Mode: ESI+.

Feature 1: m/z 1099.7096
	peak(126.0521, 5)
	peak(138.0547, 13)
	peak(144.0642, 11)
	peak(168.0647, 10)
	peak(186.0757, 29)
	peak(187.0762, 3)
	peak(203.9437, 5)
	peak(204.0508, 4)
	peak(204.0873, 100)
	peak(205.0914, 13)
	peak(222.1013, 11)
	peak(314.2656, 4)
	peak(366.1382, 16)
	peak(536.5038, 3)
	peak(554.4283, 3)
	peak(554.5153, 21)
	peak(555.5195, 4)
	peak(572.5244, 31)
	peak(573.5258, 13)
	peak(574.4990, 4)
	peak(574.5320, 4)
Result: C54H103N2O20+; most likely C54H102N2O20 as [M+H]+. No structure assigned. RT = 6.3 min.
Fragment ions: 366.1382 C14H24NO10+; 204.0873 C8H14NO5+; 204.0508 C7H10NO6+; 186.0757 C8H12NO4+; 168.0647 C8H10NO3+; 138.0547 C7H8NO2+

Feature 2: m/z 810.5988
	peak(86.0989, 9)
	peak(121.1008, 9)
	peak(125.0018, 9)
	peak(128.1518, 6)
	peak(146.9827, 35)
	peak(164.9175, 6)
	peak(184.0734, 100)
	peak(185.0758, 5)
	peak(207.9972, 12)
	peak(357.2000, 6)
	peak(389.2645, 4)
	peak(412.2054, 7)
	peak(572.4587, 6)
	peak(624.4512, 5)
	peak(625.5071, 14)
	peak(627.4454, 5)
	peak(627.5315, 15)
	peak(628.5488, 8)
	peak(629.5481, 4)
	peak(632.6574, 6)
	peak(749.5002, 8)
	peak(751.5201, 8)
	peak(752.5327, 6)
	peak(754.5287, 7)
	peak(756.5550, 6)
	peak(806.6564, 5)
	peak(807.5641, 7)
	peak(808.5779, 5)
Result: Likely the lipid PC 38:4 (C46H84NO8P, [M+H]+). RT = 7.0 min.
Fragment ions: 756.5550 C42H79NO8P+ (C4H6 lost); 629.5481 C41H73O4+ (C5H12NO4P lost); 627.5315 C41H71O4+ (C5H14NO4P lost); 184.0734 C5H15NO4P+; 121.1008 C9H13+

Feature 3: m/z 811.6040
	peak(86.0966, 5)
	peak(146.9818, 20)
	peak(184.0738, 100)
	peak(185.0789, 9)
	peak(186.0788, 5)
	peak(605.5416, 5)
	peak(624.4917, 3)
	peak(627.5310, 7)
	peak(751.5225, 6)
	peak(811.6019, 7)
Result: Likely the lipid PC 38:4 (C46H84NO8P, [M+H]+). The selected precursor is its M+1 isotope peak. RT = 6.4 min

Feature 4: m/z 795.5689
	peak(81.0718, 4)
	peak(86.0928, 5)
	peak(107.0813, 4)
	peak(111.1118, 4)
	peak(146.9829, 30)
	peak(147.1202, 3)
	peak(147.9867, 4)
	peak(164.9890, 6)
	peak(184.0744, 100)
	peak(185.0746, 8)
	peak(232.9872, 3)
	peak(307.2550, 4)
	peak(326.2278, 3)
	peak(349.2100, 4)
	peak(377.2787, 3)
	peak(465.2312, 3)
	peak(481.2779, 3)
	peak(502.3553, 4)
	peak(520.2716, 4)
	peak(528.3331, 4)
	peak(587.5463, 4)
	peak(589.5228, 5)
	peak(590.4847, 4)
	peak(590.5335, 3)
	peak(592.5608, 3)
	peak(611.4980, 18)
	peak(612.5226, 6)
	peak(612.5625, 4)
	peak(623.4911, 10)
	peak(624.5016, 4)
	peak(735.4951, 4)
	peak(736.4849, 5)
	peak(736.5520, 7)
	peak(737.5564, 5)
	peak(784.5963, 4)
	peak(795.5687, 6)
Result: Ion formula probably C45H81NO8P+. RT = 6.1 min

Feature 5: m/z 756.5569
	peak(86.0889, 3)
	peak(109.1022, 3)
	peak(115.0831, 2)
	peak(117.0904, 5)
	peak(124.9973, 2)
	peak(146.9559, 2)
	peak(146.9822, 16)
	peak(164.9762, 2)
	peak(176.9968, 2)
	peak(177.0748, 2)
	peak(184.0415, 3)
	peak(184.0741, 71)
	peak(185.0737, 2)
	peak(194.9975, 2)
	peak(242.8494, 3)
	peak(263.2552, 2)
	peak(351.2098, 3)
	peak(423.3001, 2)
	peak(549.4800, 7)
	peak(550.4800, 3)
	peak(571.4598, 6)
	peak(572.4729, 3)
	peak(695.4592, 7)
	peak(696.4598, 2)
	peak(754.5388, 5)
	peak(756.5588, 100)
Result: A weak lead: PC 34:3, C42H78NO8P, [M+H]+. RT = 7.0 min.
Fragment ions: 756.5588 C42H79NO8P+ precursor; 184.0741 C5H15NO4P+; 117.0904 C6H13O2+

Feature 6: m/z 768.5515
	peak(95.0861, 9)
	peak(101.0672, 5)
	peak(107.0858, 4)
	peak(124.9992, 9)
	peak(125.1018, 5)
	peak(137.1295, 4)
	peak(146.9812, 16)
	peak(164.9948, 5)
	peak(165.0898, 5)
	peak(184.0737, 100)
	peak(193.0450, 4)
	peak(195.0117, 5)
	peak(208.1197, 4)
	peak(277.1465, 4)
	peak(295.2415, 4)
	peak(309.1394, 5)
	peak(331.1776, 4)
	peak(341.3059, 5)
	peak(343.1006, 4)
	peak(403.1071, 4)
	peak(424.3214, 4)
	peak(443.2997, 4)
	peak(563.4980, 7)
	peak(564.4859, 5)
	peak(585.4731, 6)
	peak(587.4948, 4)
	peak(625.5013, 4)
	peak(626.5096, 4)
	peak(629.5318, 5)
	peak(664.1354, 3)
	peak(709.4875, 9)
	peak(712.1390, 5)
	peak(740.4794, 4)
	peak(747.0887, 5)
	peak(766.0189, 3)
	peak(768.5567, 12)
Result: C43H79NO8P+; most likely C43H78NO8P as [M+H]+. No structure assigned. Class: Glycerophospholipids. RT = 6.8 min.
Fragment ions: 768.5567 C43H79NO8P+ precursor; 341.3059 C21H41O3+; 295.2415 C22H31+; 184.0737 C5H15NO4P+; 164.9948 C4H6O5P+; 124.9992 C2H6O4P+; 107.0858 C8H11+; 95.0861 C7H11+

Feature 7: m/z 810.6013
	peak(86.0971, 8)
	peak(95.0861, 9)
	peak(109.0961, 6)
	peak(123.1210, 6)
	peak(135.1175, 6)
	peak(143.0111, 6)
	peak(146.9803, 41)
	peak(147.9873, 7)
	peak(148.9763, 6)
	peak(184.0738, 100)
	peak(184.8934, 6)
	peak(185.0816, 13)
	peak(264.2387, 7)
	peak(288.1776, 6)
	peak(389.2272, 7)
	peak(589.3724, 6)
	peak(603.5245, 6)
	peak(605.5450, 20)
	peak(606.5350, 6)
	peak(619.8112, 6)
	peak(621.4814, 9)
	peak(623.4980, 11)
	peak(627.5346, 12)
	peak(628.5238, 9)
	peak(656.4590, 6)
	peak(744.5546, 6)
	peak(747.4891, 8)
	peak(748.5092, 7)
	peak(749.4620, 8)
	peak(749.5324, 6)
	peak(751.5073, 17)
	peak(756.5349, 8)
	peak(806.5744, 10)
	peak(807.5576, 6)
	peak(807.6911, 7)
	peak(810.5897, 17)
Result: C46H85NO8P+; most likely C46H84NO8P as [M+H]+. No structure assigned. Class: Glycerophospholipids. RT = 6.9 min.
Fragment ions: 744.5546 C41H79NO8P+ (C5H6 lost); 627.5346 C41H71O4+ (C5H14NO4P lost); 623.4980 C34H72O7P+ (C12H13NO lost); 621.4814 C34H70O7P+ (C12H15NO lost); 185.0816 C9H13O4+; 184.0738 C5H15NO4P+; 143.0111 C2H8O5P+; 135.1175 C10H15+; 95.0861 C7H11+; 86.0971 C5H12N+

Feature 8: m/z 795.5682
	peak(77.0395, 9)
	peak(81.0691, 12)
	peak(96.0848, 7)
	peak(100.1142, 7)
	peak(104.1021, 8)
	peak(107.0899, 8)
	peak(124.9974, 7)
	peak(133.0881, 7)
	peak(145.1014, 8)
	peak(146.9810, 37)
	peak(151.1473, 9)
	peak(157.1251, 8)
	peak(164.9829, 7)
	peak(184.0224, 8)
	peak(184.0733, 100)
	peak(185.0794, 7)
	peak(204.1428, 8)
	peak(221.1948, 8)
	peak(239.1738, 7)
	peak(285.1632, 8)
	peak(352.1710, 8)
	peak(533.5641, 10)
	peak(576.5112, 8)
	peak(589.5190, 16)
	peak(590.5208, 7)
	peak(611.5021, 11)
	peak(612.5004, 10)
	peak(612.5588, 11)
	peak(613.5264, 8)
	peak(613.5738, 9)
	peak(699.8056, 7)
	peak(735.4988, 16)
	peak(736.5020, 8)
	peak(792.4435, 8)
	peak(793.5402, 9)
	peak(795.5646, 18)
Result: Ion formula probably C45H81NO8P+. RT = 6.7 min

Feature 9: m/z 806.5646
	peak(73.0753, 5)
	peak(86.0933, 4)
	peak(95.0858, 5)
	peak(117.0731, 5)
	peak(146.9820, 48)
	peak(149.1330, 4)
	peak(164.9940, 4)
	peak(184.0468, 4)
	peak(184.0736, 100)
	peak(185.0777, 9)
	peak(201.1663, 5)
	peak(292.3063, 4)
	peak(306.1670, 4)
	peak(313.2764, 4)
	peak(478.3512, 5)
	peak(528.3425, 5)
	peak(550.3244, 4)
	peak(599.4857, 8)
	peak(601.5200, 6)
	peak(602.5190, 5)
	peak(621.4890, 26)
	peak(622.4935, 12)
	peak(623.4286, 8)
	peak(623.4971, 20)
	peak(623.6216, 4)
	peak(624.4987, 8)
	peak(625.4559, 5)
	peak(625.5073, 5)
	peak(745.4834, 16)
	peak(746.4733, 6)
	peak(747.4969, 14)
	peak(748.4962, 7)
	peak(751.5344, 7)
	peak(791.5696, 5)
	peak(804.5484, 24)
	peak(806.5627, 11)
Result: C46H81NO8P+; most likely C46H80NO8P as [M+H]+. No structure assigned. Class: Glycerophospholipids. RT = 6.9 min.
Fragment ions: 806.5627 C46H81NO8P+ precursor; 747.4969 C43H72O8P+ (C3H9N lost); 625.4559 C36H66O6P+ (C10H15NO2 lost); 601.5200 C39H69O4+; 528.3425 C28H51NO6P+; 478.3512 C28H48NO5+; 184.0736 C5H15NO4P+; 164.9940 C4H6O5P+; 149.1330 C11H17+; 95.0858 C7H11+

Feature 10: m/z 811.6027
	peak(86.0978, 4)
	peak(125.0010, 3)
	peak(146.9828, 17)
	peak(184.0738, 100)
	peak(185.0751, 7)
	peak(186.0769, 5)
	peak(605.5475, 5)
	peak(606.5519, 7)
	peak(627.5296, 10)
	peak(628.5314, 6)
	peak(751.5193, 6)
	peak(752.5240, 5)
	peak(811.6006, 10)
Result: Likely the lipid PC 38:4 (C46H84NO8P, [M+H]+). The selected precursor is its M+1 isotope peak. RT = 6.0 min

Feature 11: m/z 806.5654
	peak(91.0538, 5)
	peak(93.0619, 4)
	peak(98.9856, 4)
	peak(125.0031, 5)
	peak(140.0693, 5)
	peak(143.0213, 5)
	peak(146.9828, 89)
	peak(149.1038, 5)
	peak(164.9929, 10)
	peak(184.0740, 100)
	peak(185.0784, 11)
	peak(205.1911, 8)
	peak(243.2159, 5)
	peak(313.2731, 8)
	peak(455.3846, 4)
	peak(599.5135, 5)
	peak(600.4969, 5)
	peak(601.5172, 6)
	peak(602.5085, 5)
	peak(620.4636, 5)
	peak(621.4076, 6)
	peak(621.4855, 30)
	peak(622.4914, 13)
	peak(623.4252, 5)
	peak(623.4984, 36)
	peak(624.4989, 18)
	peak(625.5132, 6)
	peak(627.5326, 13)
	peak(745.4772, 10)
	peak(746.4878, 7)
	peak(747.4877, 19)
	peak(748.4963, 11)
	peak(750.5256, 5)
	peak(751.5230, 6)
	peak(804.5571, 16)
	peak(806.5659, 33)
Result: C46H81NO8P+; most likely C46H80NO8P as [M+H]+. No structure assigned. Class: Glycerophospholipids. A better scan would help confirm this. RT = 6.7 min.
Fragment ions: 806.5659 C46H81NO8P+ precursor; 751.5230 C43H76O8P+ (C3H5N lost); 627.5326 C41H71O4+ (C5H10NO4P lost); 620.4636 C33H67NO7P+ (C13H14O lost); 601.5172 C39H69O4+; 600.4969 C38H66NO4+; 599.5135 C36H72O4P+; 313.2731 C19H37O3+; 184.0740 C5H15NO4P+; 91.0538 C7H7+

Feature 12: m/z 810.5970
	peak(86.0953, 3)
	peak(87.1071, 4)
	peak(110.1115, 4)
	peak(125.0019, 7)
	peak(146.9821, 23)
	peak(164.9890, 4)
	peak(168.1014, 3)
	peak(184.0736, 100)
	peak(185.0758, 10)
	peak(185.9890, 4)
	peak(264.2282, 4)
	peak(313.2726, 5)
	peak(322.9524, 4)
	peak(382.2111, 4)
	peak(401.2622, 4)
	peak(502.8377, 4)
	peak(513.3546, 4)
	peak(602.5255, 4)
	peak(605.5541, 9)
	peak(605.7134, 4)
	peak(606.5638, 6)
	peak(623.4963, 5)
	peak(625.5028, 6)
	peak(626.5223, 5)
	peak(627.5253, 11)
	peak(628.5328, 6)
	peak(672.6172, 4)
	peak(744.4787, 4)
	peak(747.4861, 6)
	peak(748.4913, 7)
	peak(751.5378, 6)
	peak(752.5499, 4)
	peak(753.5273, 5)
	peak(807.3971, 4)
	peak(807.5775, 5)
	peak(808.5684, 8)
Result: C46H85NO8P+; most likely C46H84NO8P as [M+H]+. No structure assigned. Class: Glycerophospholipids. RT = 6.9 min.
Fragment ions: 628.5328 C40H70NO4+ (C6H15O4P lost); 606.5638 C42H72NO+; 313.2726 C19H37O3+; 184.0736 C5H15NO4P+

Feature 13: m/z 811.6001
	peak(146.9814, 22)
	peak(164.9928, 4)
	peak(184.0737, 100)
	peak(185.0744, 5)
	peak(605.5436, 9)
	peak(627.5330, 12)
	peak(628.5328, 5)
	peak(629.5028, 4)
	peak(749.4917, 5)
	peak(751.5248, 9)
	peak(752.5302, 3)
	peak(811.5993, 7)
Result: A weak lead: PC 38:4, C46H84NO8P, [M+H]+. The selected precursor is its M+1 isotope peak. RT = 6.6 min

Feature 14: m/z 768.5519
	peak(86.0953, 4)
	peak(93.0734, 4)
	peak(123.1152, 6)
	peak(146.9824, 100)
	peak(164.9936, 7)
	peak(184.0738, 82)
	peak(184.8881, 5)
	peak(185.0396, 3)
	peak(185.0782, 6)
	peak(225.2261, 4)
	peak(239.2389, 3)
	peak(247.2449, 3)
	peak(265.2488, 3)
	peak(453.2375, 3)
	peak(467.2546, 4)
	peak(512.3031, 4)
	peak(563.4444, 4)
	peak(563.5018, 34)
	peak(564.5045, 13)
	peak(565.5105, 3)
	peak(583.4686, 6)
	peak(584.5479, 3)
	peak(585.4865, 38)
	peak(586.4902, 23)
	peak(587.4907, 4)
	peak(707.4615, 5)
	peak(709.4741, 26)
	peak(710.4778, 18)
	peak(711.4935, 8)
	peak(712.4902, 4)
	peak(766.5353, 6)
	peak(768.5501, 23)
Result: Ion formula probably C43H79NO8P+. Class: Glycerophospholipids. RT = 6.2 min.
Fragment ions: 768.5501 C43H79NO8P+ precursor; 711.4935 C40H72O8P+ (C3H7N lost); 710.4778 C39H69NO8P+ (C4H10 lost); 585.4865 C38H65O4+ (C5H14NO4P lost); 563.5018 C36H67O4+; 467.2546 C25H40O6P+; 184.0738 C5H15NO4P+

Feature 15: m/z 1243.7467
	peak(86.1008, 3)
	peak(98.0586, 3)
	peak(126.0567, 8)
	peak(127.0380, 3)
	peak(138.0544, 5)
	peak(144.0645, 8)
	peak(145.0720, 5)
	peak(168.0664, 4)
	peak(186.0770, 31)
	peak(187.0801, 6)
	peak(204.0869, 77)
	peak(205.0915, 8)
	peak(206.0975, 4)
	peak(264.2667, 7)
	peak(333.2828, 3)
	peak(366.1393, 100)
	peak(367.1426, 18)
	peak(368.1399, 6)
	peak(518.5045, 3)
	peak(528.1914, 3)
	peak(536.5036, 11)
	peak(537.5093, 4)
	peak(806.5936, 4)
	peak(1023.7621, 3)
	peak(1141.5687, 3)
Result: Tentatively iGb4Cer t18:0/16:1, CCCCCCC=CCCCCCCCC(=O)NC(COC1OC(CO)C(OC2OC(CO)C(O)C(OC3OC(CO)C(O)C(OC4OC(CO)C(O)C(O)C4NC(C)=O)C3O)C2O)C(O)C1O)C(O)C(O)CCCCCCCCCCCCCC or a related isomer (C60H110N2O24, [M+H]+). Class: Sphingolipids. A better scan would help confirm this. RT = 6.4 min.
Fragment ions: 366.1393 C14H24NO10+; 206.0975 C15H12N+; 204.0869 C8H14NO5+; 186.0770 C8H12NO4+; 168.0664 C8H10NO3+; 144.0645 C6H10NO3+; 138.0544 C7H8NO2+

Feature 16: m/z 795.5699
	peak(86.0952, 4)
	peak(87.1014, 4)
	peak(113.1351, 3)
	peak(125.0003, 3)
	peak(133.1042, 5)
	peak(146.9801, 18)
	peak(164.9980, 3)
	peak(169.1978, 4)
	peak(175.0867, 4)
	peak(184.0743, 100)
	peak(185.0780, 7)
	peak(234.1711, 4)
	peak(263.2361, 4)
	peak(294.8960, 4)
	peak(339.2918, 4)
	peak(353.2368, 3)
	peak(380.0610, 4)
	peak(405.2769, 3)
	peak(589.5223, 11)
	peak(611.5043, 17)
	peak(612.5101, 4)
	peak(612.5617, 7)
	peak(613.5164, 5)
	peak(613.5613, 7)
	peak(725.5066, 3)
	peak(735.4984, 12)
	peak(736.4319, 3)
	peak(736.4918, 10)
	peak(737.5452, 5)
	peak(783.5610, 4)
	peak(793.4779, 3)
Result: Ion formula probably C45H81NO8P+. RT = 6.1 min

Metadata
Organism: Mus musculus
Instrument: impact
Study design: Fecal metabolomics of ApoE knockout mice kept under normal oxygen or hypoxia, with some animals also given antibiotics. The design tests how hypoxia and antibiotic treatment change the fecal metabolome.
Material: feces
Genotype: ApoE knockout
Title: ApoE-Knockout Mice Hypoxia Antibiotics
